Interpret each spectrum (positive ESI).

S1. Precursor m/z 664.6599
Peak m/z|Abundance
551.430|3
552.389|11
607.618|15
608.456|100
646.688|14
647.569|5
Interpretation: Best ion formula, uncertain: C43H86NO3+. This scan alone may not settle the call. Some main peaks are unassigned, so the spectrum may be mixed. RT = 25.7 min

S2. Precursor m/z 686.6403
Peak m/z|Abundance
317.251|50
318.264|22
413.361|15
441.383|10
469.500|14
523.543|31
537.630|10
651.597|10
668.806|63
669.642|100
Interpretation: Reads as inorganic or metal-containing ion. (p = 0.65). RT = 25.8 min

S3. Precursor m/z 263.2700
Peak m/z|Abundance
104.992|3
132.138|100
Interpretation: Best ion formula, uncertain: C14H35N2O2+. (p = 0.74). RT = 25.9 min.
Peak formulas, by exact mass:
m/z 132.138 C7H18NO+

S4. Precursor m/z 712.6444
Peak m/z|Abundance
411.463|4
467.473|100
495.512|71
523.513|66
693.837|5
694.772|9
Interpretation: Best ion formula, uncertain: C43H86NO6+. This scan alone may not settle the call. RT = 25.9 min

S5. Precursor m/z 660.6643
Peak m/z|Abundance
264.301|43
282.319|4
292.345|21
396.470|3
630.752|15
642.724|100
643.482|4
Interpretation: Ion formula C44H86NO2+; adduct and structure open. This scan alone may not settle the call. Some main peaks are unassigned, so the spectrum may be mixed. RT = 26.1 min

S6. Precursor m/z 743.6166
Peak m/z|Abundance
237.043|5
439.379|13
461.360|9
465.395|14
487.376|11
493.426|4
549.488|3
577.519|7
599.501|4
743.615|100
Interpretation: Best ion formula, uncertain: C45H84NaO6+. RT = 26.1 min.
Peak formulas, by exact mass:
m/z 439.379 C27H51O4+
m/z 461.360 C27H50NaO4+
m/z 465.395 C29H53O4+
m/z 487.376 C29H52NaO4+
m/z 493.426 C31H57O4+
m/z 599.501 C37H68NaO4+
m/z 743.615 C45H84NaO6+ (precursor)

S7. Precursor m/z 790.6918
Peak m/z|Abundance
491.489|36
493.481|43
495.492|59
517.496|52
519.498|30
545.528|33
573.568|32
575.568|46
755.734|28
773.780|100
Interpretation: Best ion formula, uncertain: C49H92NO6+. RT = 26.3 min

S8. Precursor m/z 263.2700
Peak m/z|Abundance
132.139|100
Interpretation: Best ion formula, uncertain: C14H35N2O2+. (p = 0.74). RT = 26.3 min.
Peak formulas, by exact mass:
m/z 132.139 C7H18NO+

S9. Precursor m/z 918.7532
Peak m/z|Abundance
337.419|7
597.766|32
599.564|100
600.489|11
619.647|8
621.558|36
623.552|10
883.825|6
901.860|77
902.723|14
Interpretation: Best ion formula, uncertain: C59H100NO6+. Class: Glycerolipids. (p = 0.89). RT = 26.3 min.
Peak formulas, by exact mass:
m/z 600.489 C42H64O2+•
m/z 621.558 C43H73O2+
m/z 902.723 C58H96NO6+ (loss of CH4)

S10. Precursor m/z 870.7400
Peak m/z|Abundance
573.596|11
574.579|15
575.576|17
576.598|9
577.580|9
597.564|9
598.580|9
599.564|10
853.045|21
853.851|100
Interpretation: Best ion formula, uncertain: C55H98NO6+. What was isolated is the M+2 isotope of that ion. RT = 26.5 min

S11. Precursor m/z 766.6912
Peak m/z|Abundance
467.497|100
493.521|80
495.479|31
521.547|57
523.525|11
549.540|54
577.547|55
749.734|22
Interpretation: Ion formula C47H92NO6+; adduct and structure open. This scan alone may not settle the call. RT = 26.6 min

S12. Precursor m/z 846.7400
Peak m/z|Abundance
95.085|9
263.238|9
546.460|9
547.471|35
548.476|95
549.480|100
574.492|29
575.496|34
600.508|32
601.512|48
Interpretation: Ion formula C53H98NO6+; adduct and structure open. What was isolated is the M+2 isotope of that ion. RT = 26.8 min

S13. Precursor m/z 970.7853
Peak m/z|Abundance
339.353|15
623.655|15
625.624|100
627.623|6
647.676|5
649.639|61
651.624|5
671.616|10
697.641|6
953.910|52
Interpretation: Best ion formula, uncertain: C63H104NO6+. RT = 26.8 min

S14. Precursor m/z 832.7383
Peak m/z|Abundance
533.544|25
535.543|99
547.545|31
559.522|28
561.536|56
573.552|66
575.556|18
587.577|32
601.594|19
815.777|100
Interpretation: Ion formula C52H98NO6+; adduct and structure open. This scan alone may not settle the call. RT = 27.0 min

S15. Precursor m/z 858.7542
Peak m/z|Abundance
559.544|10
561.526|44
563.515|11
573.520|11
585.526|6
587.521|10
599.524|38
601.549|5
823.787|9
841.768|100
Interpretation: Best ion formula, uncertain: C54H100NO6+. RT = 27.1 min

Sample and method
Organism: Homo sapiens
MS platform: LTQ Velos ETD
Study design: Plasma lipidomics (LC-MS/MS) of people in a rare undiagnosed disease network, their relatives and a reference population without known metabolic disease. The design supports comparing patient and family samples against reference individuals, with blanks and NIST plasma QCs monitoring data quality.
Material: blood plasma
Method: LC-MS/MS lipidomics positive mode
Clinical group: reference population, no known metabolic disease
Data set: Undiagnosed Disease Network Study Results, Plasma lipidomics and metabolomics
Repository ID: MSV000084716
